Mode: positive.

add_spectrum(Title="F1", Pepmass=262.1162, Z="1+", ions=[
    (85.039, 1187, "C3H5N2O+"),
    (120.080, 322),
    (130.064, 1467, "C9H8N+"),
    (132.080, 2954, "C9H10N+"),
    (144.079, 392),
    (146.059, 1582, "C9H8NO+"),
    (159.090, 858, "C10H11N2+"),
    (170.058, 551, "C11H8NO+"),
    (171.090, 327),
    (187.085, 769, "C11H11N2O+"),
    (188.069, 10000, "C11H10NO2+"),
    (198.101, 422, "C12H12N3+"),
    (199.084, 385),
    (205.095, 2896, "C11H13N2O2+"),
    (216.111, 2307, "C12H14N3O+"),
    (244.106, 1498, "C13H14N3O2+"),
    (262.116, 1771, "C13H16N3O3+ (precursor)")
])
[M+H]+ of C13H15N3O3; a weak lead is Glycyl-tryptophan, NCC(=O)NC(Cc1c[nH]c2ccccc12)C(=O)O or something close to it. Elutes at 89 s.
Possible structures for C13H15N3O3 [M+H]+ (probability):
0.68 Glycyl-tryptophan, NCC(=O)NC(Cc1c[nH]c2ccccc12)C(=O)O
0.32 not listed

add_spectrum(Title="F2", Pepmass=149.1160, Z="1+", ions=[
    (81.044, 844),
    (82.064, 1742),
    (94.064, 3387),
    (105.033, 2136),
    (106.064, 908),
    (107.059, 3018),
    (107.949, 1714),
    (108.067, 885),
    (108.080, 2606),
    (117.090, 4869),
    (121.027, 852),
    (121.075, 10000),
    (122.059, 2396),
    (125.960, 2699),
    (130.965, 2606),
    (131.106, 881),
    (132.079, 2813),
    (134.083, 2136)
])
Neutral losses: CH4O to 117.090. Small ions: 131.106 C7H15O2+. Elutes at 91 s.

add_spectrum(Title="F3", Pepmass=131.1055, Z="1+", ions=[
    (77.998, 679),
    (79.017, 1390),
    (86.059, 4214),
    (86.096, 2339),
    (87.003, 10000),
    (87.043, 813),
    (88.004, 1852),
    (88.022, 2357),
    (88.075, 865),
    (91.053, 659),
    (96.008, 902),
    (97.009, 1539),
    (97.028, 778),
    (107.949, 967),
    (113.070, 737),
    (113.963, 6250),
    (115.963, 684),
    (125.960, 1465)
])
Small ions: 88.075 C4H10NO+, 87.043 C4H7O2+, 86.096 C5H12N+, 86.059 C4H8NO+. Elutes at 94 s.

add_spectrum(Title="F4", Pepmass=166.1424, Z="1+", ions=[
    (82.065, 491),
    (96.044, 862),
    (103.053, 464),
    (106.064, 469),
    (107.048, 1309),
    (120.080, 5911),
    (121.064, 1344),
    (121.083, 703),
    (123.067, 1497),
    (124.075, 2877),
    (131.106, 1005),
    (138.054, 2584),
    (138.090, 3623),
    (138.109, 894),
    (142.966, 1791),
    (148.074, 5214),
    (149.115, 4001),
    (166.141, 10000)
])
Best ion formula, uncertain: C7H20NO3+. A better scan would help confirm this. Elutes at 97 s.

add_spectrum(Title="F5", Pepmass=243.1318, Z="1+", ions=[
    (84.044, 6631, "C4H6NO+"),
    (86.096, 10000, "C5H12N+"),
    (102.090, 1987, "C5H12NO+"),
    (123.116, 691, "C9H15+"),
    (129.065, 932, "C5H9N2O2+"),
    (132.101, 7275, "C6H14NO2+"),
    (141.065, 802, "C6H9N2O2+"),
    (197.127, 6787, "C10H17N2O2+"),
    (243.131, 1174, "C11H19N2O4+ (precursor)")
])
Likely formula C11H18N2O4 ([M+H]+, ion C11H19N2O4+). Class: Carboxylic acids and derivatives. Elutes at 114 s.
Possible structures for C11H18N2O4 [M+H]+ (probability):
0.07 3-(5-butan-2-yl-3,6-dioxopiperazin-2-yl)propanoic acid, CCC(C)C1NC(=O)C(CCC(=O)O)NC1=O
0.06 PyroglutamylIsoleucine, CCC(C)C(NC(=O)C1CCC(=O)N1)C(=O)O
0.05 Pyroglutamylleucine, CC(C)CC(NC(=O)C1CCC(=O)N1)C(=O)O
0.82 not listed

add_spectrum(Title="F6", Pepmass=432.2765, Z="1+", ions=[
    (86.059, 350),
    (86.096, 1349),
    (87.043, 562, "C4H7O2+"),
    (89.059, 10000, "C4H9O2+ from *CCOCCO"),
    (110.070, 520),
    (120.080, 415),
    (131.069, 341),
    (133.085, 7939, "C6H13O3+ from *CCOCCOCCO"),
    (177.111, 2002, "C8H17O4+ from *CCOCCOCCOCCO"),
    (199.178, 379),
    (221.137, 337),
    (415.250, 2050, "C18H39O10+")
])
[M+NH4]+ of C18H38O10, probably Nonaethylene glycol, OCCOCCOCCOCCOCCOCCOCCOCCOCCO. Elutes at 122 s.
Possible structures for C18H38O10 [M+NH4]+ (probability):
0.87 Nonaethylene glycol, OCCOCCOCCOCCOCCOCCOCCOCCOCCO
0.13 not listed

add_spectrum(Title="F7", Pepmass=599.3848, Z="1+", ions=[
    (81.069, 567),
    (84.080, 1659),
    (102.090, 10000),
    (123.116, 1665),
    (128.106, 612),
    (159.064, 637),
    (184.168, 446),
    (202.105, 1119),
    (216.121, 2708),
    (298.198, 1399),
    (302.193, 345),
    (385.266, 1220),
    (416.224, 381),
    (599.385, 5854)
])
Small ions: 123.116 C9H15+, 84.080 C5H10N+, 81.069 C6H9+. Elutes at 123 s.

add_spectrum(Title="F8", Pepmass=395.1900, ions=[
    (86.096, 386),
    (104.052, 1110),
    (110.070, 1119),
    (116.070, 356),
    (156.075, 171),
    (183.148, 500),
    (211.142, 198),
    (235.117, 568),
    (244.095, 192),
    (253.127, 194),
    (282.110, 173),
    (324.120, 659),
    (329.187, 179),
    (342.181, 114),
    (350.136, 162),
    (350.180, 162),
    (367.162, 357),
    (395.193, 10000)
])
Small ions: 156.075 C6H10N3O2+, 116.070 C5H10NO2+, 86.096 C5H12N+. Elutes at 123 s.

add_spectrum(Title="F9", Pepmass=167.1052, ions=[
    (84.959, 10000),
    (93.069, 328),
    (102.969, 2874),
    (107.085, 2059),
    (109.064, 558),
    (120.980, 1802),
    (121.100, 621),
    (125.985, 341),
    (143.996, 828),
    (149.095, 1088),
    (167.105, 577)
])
Best ion formula, uncertain: C10H15O2+. Some main peaks are unassigned, so the spectrum may be mixed. Elutes at 132 s.

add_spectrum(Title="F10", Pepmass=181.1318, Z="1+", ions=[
    (81.069, 197, "C6H9+"),
    (93.069, 118, "C7H9+"),
    (97.075, 258, "C5H9N2+"),
    (108.080, 154, "C7H10N+"),
    (111.968, 204),
    (121.075, 147, "C7H9N2+"),
    (121.100, 102, "C9H13+"),
    (122.096, 152, "C8H12N+"),
    (125.070, 722, "C6H9N2O+"),
    (125.106, 211, "C7H13N2+"),
    (136.111, 126, "C9H14N+"),
    (139.085, 199, "C7H11N2O+"),
    (139.122, 133, "C8H15N2+"),
    (153.101, 121, "C8H13N2O+"),
    (153.137, 253, "C9H17N2+"),
    (163.122, 109, "C10H15N2+"),
    (164.069, 118),
    (181.132, 10000, "C10H17N2O+ (precursor)")
])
Likely formula C10H16N2O ([M+H]+, ion C10H17N2O+). Elutes at 133 s.

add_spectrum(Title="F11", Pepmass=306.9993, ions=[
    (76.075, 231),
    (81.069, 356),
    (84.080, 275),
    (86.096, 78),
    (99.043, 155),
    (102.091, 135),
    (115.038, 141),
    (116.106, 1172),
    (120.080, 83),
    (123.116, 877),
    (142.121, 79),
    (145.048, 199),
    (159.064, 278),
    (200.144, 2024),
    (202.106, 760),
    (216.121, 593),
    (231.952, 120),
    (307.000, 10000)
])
Small ions: 84.080 C5H10N+, 81.069 C6H9+, 76.075 C3H10NO+. Elutes at 135 s.

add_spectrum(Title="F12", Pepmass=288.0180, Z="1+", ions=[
    (92.049, 487, "C6H6N+ from *c1ccc(N)cc1"),
    (93.052, 465),
    (108.043, 3958, "C6H6NO+"),
    (109.047, 4014),
    (111.062, 315),
    (132.013, 417),
    (156.010, 8350, "C6H6NO2S+ from *S(=O)(=O)c1ccc(N)cc1"),
    (157.014, 10000),
    (158.005, 1105),
    (159.009, 1323, "C6H7O3S+"),
    (288.018, 3445, "C10H11ClN3O3S+ (precursor)")
])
[M+H]+ of C10H10ClN3O3S, probably Cc1onc(NS(=O)(=O)c2ccc(N)cc2)c1Cl. Elutes at 135 s.
Possible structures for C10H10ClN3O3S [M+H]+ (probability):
0.73 Cc1onc(NS(=O)(=O)c2ccc(N)cc2)c1Cl
0.27 not listed

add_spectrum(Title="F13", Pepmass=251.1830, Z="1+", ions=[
    (99.080, 698, "C6H11O+"),
    (115.074, 321),
    (117.090, 10000, "C6H13O2+"),
    (120.080, 306),
    (175.131, 1061, "C9H19O3+"),
    (233.126, 559),
    (233.163, 638),
    (234.147, 661)
])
Best ion formula, uncertain: C12H27O5+. A better scan would help confirm this. Elutes at 141 s.
Possible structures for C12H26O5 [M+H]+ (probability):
0.07 Tetrapropylene glycol, CC(O)COC(C)COC(C)COC(C)CO
0.03 CC(O)COC(C)COCC(C)OCC(C)O
0.90 not listed

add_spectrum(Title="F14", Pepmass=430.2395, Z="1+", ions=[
    (81.069, 706, "C6H9+"),
    (84.080, 610, "C5H10N+ tetrahydropyridinium (piperidine type)"),
    (99.043, 593, "C5H7O2+"),
    (102.090, 729, "C5H12NO+"),
    (115.038, 1082, "C5H7O3+ from *C(=O)CCC(=O)OC"),
    (123.116, 2318, "C9H15+"),
    (159.064, 2603, "C7H11O4+ from *CCOC(=O)CCC(=O)OC"),
    (176.090, 430, "C7H14NO4+"),
    (216.121, 10000, "C10H18NO4+"),
    (242.136, 408, "C12H20NO4+"),
    (430.240, 2932, "C21H36NO8+ (precursor)")
])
[M+H]+ of C21H35NO8, probably COC(=O)CCC(=O)OCCN1C(C)(C)CC(OC(=O)CCC(=O)OC)CC1(C)C. Elutes at 145 s.
Possible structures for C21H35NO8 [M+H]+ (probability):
0.78 COC(=O)CCC(=O)OCCN1C(C)(C)CC(OC(=O)CCC(=O)OC)CC1(C)C
0.22 not listed

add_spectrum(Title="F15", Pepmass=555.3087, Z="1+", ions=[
    (86.059, 335),
    (86.096, 10000, "C5H12N+"),
    (116.069, 417, "C5H10NO2+"),
    (120.080, 640, "C8H10N+"),
    (132.101, 496, "C6H14NO2+"),
    (143.117, 387),
    (155.080, 432, "C7H11N2O2+"),
    (171.111, 447, "C8H15N2O2+"),
    (183.075, 654, "C8H11N2O3+"),
    (189.121, 698, "C8H17N2O3+"),
    (254.112, 333),
    (296.157, 553, "C14H22N3O4+"),
    (302.204, 419, "C14H28N3O4+"),
    (312.188, 441, "C15H26N3O4+"),
    (339.200, 1440),
    (353.178, 473, "C16H25N4O5+"),
    (367.194, 999, "C17H27N4O5+"),
    (424.215, 1059, "C19H30N5O6+")
])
Likely formula C25H42N6O8 ([M+H]+, ion C25H43N6O8+). Elutes at 156 s.

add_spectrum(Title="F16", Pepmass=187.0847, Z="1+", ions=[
    (91.053, 1011, "C7H7+"),
    (118.064, 2120, "C8H8N+"),
    (144.079, 126, "C10H10N+"),
    (159.090, 124, "C10H11N2+"),
    (187.085, 10000, "C11H11N2O+ (precursor)")
])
Likely formula C11H10N2O ([M+H]+, ion C11H11N2O+). Elutes at 164 s.
Possible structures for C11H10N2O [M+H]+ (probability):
0.42 4-benzylidene-2-methyl-1H-imidazol-5-one, CC1=NC(=Cc2ccccc2)C(=O)N1
0.04 2-methyl-3H-cycloocta[d]pyrimidin-4-one, Cc1nc2c(c(=O)[nH]1)C=CC=CC=C2
0.54 not listed

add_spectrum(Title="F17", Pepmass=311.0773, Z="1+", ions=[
    (92.049, 322, "C6H6N+ from *c1ccc(N)cc1"),
    (108.043, 2588, "C6H6NO+"),
    (127.049, 193),
    (154.060, 272, "C6H8N3O2+ from *Nc1cc(OC)nc(OC)n1"),
    (155.067, 352),
    (156.010, 5103, "C6H6NO2S+ from *S(=O)(=O)c1ccc(N)cc1"),
    (156.075, 5786, "C6H10N3O2+ from *Nc1cc(OC)nc(OC)n1"),
    (173.057, 309),
    (218.021, 1031, "C6H8N3O4S+ from *S(=O)(=O)Nc1cc(OC)nc(OC)n1"),
    (230.077, 308),
    (245.101, 1816, "C12H13N4O2+"),
    (311.078, 10000, "C12H15N4O4S+ (precursor)")
])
[M+H]+ of C12H14N4O4S, probably Sulfadimethoxine, COc1cc(NS(=O)(=O)c2ccc(N)cc2)nc(OC)n1. Elutes at 173 s.
Possible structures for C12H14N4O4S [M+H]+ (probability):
0.79 Sulfadimethoxine, COc1cc(NS(=O)(=O)c2ccc(N)cc2)nc(OC)n1
0.09 sulphamoprine, COc1cc(OC)nc(NS(=O)(=O)c2ccc(N)cc2)n1
0.05 Sulfadoxine, COc1ncnc(NS(=O)(=O)c2ccc(N)cc2)c1OC
0.07 not listed

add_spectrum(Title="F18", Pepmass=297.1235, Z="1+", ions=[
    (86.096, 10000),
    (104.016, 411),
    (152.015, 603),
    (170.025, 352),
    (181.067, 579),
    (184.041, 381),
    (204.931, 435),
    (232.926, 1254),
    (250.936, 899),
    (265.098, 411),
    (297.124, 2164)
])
Best ion formula, uncertain: C17H17N2O3+. This ion alone may not settle the call. Elutes at 175 s.

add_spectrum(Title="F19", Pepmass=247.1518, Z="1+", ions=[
    (113.059, 10000, "C6H9O2+"),
    (124.086, 667),
    (163.074, 335)
])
Likely formula C12H22O5 ([M+H]+, ion C12H23O5+). Elutes at 176 s.
Possible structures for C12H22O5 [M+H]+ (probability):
0.10 2-[2-(2-ethoxyethoxy)ethoxy]ethyl 2-methylprop-2-enoate, C=C(C)C(=O)OCCOCCOCCOCC
0.03 2-[2-(2-ethoxyethoxy)ethoxy]ethyl cyclopropanecarboxylate, CCOCCOCCOCCOC(=O)C1CC1
0.87 not listed

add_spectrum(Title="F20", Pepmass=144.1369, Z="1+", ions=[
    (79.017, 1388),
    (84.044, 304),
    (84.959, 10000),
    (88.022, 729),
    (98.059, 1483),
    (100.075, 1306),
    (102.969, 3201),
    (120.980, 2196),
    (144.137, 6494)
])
Best ion formula, uncertain: C8H18NO+. A better scan would help confirm this. Some main peaks are unassigned, so the spectrum may be mixed. Elutes at 176 s.

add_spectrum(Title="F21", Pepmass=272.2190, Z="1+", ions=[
    (100.075, 7495, "C5H10NO+"),
    (160.095, 10000, "C7H14NO3+"),
    (231.108, 512),
    (272.219, 6235, "C15H30NO3+ (precursor)")
])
Likely formula C15H29NO3 ([M+H]+, ion C15H30NO3+). Elutes at 201 s.
Possible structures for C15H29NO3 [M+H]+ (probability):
0.08 octyl 5-acetamidopentanoate, CCCCCCCCOC(=O)CCCCNC(C)=O
0.03 octan-2-yl 5-acetamidopentanoate, CCCCCCC(C)OC(=O)CCCCNC(C)=O
0.89 not listed

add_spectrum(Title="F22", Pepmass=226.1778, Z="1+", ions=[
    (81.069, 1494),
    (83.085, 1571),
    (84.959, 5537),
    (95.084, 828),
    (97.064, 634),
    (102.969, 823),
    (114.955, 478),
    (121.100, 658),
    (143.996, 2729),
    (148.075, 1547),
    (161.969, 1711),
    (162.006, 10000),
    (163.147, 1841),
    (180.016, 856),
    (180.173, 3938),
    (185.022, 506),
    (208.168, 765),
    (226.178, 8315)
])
Best ion formula, uncertain: C13H24NO2+. Elutes at 207 s.

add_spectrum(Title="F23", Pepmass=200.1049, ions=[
    (91.053, 4199, "C7H7+"),
    (96.043, 552, "C5H6NO+"),
    (105.069, 8867, "C8H9+"),
    (122.059, 1296, "C7H8NO+"),
    (128.949, 878),
    (133.063, 633, "C9H9O+"),
    (140.069, 1053),
    (146.960, 818),
    (158.960, 571),
    (172.110, 538, "C12H14N+"),
    (182.094, 375, "C13H12N+"),
    (200.104, 10000, "C13H14NO+ (precursor)")
])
Likely formula C13H13NO ([M+H]+, ion C13H14NO+). Elutes at 211 s.
Possible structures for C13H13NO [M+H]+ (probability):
0.33 3-phenyl-1-(1H-pyrrol-2-yl)propan-1-one, O=C(CCc1ccccc1)c1ccc[nH]1
0.04 3-Phenyl-1-(pyrrol-1-yl)propan-1-one, O=C(CCc1ccccc1)n1cccc1
0.63 not listed

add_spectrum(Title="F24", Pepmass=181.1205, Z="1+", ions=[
    (81.069, 244, "C6H9+"),
    (93.069, 392, "C7H9+"),
    (95.085, 609, "C7H11+"),
    (107.085, 1194, "C8H11+"),
    (111.967, 536),
    (121.100, 709, "C9H13+"),
    (123.079, 344, "C8H11O+"),
    (125.058, 275, "C7H9O2+"),
    (129.978, 407),
    (135.115, 2443, "C10H15+"),
    (139.074, 290, "C8H11O2+"),
    (140.067, 268),
    (145.100, 595, "C11H13+"),
    (153.126, 202, "C10H17O+"),
    (153.137, 114),
    (157.972, 128),
    (163.110, 1764, "C11H15O+"),
    (181.120, 10000, "C11H17O2+ (precursor)")
])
Tentatively Dihydroactinidiolide, CC1(C)CCCC2(C)OC(=O)C=C12 (C11H16O2, [M+H]+). Class: Benzofurans. Elutes at 213 s.
Possible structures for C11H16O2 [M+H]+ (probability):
0.64 Dihydroactinidiolide, CC1(C)CCCC2(C)OC(=O)C=C12
0.36 not listed

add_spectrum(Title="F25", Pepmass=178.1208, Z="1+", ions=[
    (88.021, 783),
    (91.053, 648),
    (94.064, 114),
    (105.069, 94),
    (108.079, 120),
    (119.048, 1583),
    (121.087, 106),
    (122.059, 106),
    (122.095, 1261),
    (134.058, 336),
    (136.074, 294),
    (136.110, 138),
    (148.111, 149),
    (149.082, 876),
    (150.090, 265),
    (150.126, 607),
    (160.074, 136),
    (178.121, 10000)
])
Neutral losses: C3H6 to 136.074. Small ions: 150.126 C10H16N+, 148.111 C10H14N+, 136.110 C9H14N+, 122.095 C8H12N+, 108.079 C7H10N+, 105.069 C8H9+, 94.064 C6H8N+, 91.053 C7H7+. Elutes at 231 s.

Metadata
Species: Homo sapiens
Mass spectrometer: Q Exactive
Clinical group: no disease reported
Extract: methanol-water (1:1)
Material: tooth powder
Method: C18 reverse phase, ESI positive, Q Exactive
Data set: phase2 1000 teeth
Keywords: Teeth, Stains
Repository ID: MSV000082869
